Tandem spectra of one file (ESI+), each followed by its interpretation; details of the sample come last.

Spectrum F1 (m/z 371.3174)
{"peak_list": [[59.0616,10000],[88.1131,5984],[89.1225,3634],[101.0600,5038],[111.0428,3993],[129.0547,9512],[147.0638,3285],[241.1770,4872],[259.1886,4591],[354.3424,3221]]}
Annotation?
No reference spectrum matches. No formula scored well. Low-mass fragments fit 129.0547 C6H9O3+, 101.0600 C5H9O2+. Elutes at 3.0 min.

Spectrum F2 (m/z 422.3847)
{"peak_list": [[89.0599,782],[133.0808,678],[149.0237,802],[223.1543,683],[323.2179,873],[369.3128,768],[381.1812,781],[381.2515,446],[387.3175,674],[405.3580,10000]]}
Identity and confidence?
Tentatively 2-[2-[2-(2-pentadecoxyethoxy)ethoxy]ethoxy]ethanol, CCCCCCCCCCCCCCCOCCOCCOCCOCCO or a related isomer (C23H48O5, [M+NH4]+). Confidence 0.50. Elutes at 3.1 min.
Possible structures for C23H48O5 [M+NH4]+ (probability): 0.50 2-[2-[2-(2-pentadecoxyethoxy)ethoxy]ethoxy]ethanol, CCCCCCCCCCCCCCCOCCOCCOCCOCCO | 0.50 something else
Peak formulas, by exact mass: 223.1543 = C10H23O5+ | 405.3580 = C23H49O5+ (NH3 lost)

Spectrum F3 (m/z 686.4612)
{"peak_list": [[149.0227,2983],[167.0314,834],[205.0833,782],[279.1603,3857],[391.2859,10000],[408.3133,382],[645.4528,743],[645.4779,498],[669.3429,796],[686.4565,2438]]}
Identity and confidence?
Best ion formula, uncertain: C40H64NO8+. This ion alone may not settle the call. Confidence 0.70. Elutes at 3.1 min.
Peak formulas, by exact mass: 149.0227 = C8H5O3+ | 279.1603 = C19H21NO+• | 391.2859 = C27H37NO+• | 686.4565 = C40H64NO8+ (precursor)

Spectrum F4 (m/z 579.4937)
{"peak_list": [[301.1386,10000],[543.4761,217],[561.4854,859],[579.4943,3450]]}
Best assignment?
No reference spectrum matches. Tentative formulas, best first: C31H67N2O7+ (score 0.30, explains 77%). Elutes at 2.8 min.

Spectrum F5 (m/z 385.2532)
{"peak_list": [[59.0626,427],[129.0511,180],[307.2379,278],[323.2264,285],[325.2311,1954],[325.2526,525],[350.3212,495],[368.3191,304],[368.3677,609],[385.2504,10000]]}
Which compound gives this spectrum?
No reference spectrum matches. No formula scored well. Precursor loses C2H4O2 to 325.2311. Elutes at 3.2 min.

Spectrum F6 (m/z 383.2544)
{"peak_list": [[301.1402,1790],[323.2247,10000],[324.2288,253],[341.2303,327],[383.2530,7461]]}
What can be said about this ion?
Best ion formula, uncertain: C20H40KO4+. This ion alone may not settle the call. Elutes at 3.1 min.

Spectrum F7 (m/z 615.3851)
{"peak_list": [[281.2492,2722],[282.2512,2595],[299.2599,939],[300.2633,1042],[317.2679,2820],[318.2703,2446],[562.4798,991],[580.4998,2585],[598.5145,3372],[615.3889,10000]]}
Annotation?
The ion is C34H56NaO8+. This ion alone may not settle the call. Elutes at 3.0 min.

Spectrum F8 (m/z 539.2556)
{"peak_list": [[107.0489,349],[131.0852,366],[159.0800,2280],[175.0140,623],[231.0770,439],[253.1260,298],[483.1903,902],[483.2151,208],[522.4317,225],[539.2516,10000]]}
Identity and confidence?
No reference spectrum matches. No formula scored well. Low-mass fragments fit 131.0852 C10H11+, 107.0489 C7H7O+. Elutes at 2.9 min.

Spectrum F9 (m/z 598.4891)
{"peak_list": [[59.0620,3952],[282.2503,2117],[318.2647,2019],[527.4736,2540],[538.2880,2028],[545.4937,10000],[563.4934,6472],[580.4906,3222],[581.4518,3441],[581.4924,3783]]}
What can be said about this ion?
Best ion formula, uncertain: C31H68NO9+. Elutes at 2.9 min.

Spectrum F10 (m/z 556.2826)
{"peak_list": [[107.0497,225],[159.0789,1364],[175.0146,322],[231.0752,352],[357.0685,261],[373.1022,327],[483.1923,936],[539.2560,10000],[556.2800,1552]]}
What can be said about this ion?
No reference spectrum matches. Tentative formulas, best first: C30H39FN3O6+ (score 0.15, explains 81%). Precursor loses NH3 to 539.2560. Elutes at 2.9 min.

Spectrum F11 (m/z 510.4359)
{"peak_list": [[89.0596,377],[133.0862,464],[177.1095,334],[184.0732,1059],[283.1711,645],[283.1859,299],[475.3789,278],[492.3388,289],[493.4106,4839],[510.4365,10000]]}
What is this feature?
Best ion formula, uncertain: C27H60NO7+. This spectrum alone may not be enough to confirm it. Confidence 0.54. Elutes at 3.0 min.
Possible structures for C27H56O7 [M+NH4]+ (probability): 0.23 CCCCCCCCCCCCCCCOCCOCCOCCOCCOCCOCCO | 0.77 something else
Peak formulas, by exact mass: 493.4106 = C27H57O7+ (NH3 lost) | 510.4365 = C27H60NO7+ (precursor)

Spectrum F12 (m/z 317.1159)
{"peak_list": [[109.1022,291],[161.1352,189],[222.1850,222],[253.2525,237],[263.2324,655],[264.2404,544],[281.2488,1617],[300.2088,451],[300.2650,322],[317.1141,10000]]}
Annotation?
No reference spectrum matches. No formula scored well. Elutes at 3.2 min.

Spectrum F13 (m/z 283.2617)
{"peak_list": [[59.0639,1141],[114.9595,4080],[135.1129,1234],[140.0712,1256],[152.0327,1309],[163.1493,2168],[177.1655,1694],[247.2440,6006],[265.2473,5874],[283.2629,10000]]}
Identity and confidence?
Best ion formula, uncertain: C18H35O2+. A better scan would help confirm this. Elutes at 2.9 min.

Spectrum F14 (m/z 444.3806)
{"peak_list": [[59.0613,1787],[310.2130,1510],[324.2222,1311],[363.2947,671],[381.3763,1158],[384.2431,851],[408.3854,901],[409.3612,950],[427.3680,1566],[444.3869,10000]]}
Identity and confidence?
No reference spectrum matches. No formula scored well. Elutes at 3.0 min.

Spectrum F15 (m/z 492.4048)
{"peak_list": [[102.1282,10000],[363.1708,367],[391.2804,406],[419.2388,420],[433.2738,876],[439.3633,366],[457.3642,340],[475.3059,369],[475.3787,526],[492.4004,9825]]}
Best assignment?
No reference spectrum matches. Tentative formulas, best first: C30H54NO4+ (score 0.48, explains 33%). Low-mass fragments fit 102.1282 C6H16N+. Elutes at 2.8 min.

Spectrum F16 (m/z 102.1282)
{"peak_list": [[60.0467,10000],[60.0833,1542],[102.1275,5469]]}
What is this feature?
Best ion formula, uncertain: C6H16N+. Elutes at 2.9 min.

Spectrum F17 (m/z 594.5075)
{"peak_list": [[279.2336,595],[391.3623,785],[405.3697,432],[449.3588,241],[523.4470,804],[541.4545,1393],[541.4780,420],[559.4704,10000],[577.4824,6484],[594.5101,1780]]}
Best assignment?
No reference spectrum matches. No formula scored well. Precursor loses NH3 to 577.4824, H2O + NH3 to 559.4704. Elutes at 3.0 min.

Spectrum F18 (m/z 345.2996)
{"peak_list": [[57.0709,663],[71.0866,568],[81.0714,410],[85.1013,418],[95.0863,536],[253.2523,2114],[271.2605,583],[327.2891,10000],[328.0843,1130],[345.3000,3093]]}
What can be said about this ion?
Tentatively the lipid MG 17:0 (C20H40O4, [M+H]+). Confidence 0.62. Elutes at 3.1 min.
Peak formulas, by exact mass: 85.1013 = C6H13+ | 95.0863 = C7H11+ | 253.2523 = C17H33O+ (C3H8O3 lost) | 327.2891 = C20H39O3+ (H2O lost) | 345.3000 = C20H41O4+ (precursor)

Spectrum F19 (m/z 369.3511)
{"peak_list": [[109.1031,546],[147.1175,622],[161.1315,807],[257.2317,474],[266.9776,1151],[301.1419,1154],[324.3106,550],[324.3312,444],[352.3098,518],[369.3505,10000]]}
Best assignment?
Best ion formula, uncertain: C27H45+. A better scan would help confirm this. Elutes at 2.9 min.

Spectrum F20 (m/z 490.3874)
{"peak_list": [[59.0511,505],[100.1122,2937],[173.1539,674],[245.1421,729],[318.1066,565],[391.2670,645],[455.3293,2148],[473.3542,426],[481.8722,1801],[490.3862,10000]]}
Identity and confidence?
Best ion formula, uncertain: C30H52NO4+. A better scan would help confirm this. Elutes at 2.9 min.

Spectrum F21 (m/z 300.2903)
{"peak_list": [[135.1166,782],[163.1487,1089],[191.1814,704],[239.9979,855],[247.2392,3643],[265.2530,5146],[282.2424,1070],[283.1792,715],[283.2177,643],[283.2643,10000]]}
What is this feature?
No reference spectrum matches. No formula scored well. Precursor loses NH3 to 283.2643, H2O + NH3 to 265.2530. Elutes at 3.0 min.

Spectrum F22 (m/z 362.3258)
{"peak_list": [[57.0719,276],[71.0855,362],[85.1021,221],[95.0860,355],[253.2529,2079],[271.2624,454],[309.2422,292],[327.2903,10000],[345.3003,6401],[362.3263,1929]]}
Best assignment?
Likely the lipid MG 17:0 (C20H40O4, [M+NH4]+). Confidence 0.83. Elutes at 3.2 min.
Peak formulas, by exact mass: 253.2529 = C17H33O+ | 271.2624 = C17H35O2+ (C3H9NO2 lost) | 327.2903 = C20H39O3+ (H2O + NH3 lost) | 345.3003 = C20H41O4+ (NH3 lost) | 362.3263 = C20H44NO4+ (precursor)

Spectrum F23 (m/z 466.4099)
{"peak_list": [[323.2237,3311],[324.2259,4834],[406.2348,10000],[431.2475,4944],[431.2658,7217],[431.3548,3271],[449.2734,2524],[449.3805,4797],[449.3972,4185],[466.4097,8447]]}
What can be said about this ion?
The ion is C25H56NO6+. A better scan would help confirm this. Much of the strong signal is not assigned to this ion. Elutes at 3.1 min.

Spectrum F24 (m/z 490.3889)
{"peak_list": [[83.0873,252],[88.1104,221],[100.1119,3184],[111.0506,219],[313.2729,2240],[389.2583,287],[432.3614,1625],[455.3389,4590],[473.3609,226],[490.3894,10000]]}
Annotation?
Best ion formula, uncertain: C30H52NO4+. A better scan would help confirm this. Elutes at 3.3 min.

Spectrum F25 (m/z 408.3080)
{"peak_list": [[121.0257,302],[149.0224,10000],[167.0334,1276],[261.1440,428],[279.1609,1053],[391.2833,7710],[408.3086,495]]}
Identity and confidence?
Likely formula C24H38O4 ([M+NH4]+, ion C24H42NO4+). Confidence 0.87. Elutes at 3.0 min.
Possible structures for C24H38O4 [M+NH4]+ (probability): 0.30 Bis(2-ethylhexyl) terephthalate, CCCCC(CC)COC(=O)c1ccc(C(=O)OCC(CC)CCCC)cc1 | 0.09 bis(2-ethylhexyl) benzene-1,3-dicarboxylate, CCCCC(CC)COC(=O)c1cccc(C(=O)OCC(CC)CCCC)c1 | 0.06 dioctyl benzene-1,4-dicarboxylate, CCCCCCCCOC(=O)c1ccc(C(=O)OCCCCCCCC)cc1 | 0.04 bis(6-methylheptyl) benzene-1,3-dicarboxylate, CC(C)CCCCCOC(=O)c1cccc(C(=O)OCCCCCC(C)C)c1 | 0.04 dioctyl benzene-1,3-dicarboxylate, CCCCCCCCOC(=O)c1cccc(C(=O)OCCCCCCCC)c1 | 0.47 something else
Peak formulas, by exact mass: 149.0224 = C8H5O3+ | 167.0334 = C8H7O4+ | 391.2833 = C24H39O4+ (NH3 lost) | 408.3086 = C24H42NO4+ (precursor)

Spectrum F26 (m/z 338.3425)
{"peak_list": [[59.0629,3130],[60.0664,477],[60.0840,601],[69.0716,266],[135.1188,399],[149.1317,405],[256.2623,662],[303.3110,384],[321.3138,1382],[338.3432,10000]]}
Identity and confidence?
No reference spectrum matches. No formula scored well. Elutes at 3.3 min.

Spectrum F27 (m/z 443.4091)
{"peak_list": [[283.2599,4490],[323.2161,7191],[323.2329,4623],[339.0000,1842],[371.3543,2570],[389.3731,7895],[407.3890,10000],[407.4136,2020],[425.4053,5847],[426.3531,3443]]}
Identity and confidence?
Best ion formula, uncertain: C27H55O4+. Elutes at 3.0 min.

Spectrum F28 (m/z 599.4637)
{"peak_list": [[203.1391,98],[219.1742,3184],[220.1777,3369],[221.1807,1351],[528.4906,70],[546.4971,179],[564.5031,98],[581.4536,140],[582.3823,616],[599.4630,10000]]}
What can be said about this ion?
Best ion formula, uncertain: C36H64NaO5+. This ion alone may not settle the call. Elutes at 3.2 min.

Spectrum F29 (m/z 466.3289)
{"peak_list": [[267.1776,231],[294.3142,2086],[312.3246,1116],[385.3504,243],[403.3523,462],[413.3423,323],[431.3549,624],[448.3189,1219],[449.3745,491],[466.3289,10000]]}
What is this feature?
Likely the lipid LPE O-18:1 (C23H48NO6P, [M+H]+). Confidence 0.88. Elutes at 2.9 min.
Peak formulas, by exact mass: 294.3142 = C20H40N+ | 312.3246 = C20H42NO+ | 448.3189 = C23H47NO5P+ (H2O lost) | 466.3289 = C23H49NO6P+ (precursor)

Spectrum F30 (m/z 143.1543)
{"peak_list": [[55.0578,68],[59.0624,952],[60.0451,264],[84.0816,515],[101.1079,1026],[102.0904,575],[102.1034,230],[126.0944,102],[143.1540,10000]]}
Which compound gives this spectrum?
Best ion formula, uncertain: C8H19N2+. This ion alone may not settle the call. Elutes at 2.9 min.

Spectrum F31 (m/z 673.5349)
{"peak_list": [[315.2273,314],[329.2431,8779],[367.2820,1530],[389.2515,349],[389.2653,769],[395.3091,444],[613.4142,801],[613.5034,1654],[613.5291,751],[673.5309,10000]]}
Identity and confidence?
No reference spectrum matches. Tentative formulas, best first: C37H73N2O8+ (score 0.18, explains 75%). Elutes at 3.2 min.

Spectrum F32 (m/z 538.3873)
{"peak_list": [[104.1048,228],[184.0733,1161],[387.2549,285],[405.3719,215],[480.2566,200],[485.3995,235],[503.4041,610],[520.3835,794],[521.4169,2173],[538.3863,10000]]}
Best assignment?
Best ion formula, uncertain: C27H57NO7P+. Elutes at 2.9 min.

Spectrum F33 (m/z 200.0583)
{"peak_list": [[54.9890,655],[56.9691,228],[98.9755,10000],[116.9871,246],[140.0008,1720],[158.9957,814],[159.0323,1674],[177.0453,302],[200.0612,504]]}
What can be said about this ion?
Reads as calcium adduct ion (CaC7H14NO3+). Confidence 0.58. Elutes at 3.1 min.

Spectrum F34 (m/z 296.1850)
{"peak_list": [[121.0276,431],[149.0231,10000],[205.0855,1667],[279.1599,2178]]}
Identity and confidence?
[M+NH4]+ of C16H22O4; probably Dibutyl phthalate, CCCCOC(=O)c1ccccc1C(=O)OCCCC or a near isomer. Confidence 0.90. Elutes at 3.3 min.
Possible structures for C16H22O4 [M+NH4]+ (probability): 0.45 Dibutyl phthalate, CCCCOC(=O)c1ccccc1C(=O)OCCCC | 0.03 Diisobutyl phthalate, CC(C)COC(=O)c1ccccc1C(=O)OCC(C)C | 0.52 something else
Peak formulas, by exact mass: 121.0276 = C7H5O2+ | 149.0231 = C8H5O3+ | 279.1599 = C16H23O4+ (NH3 lost)

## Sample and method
Species named by the depositors: Homo sapiens
Clinical group: Pre-diabetic
Neuropathy: Neuropathy
Method: reversed-phase LC-MS QTOF positive mode
Study: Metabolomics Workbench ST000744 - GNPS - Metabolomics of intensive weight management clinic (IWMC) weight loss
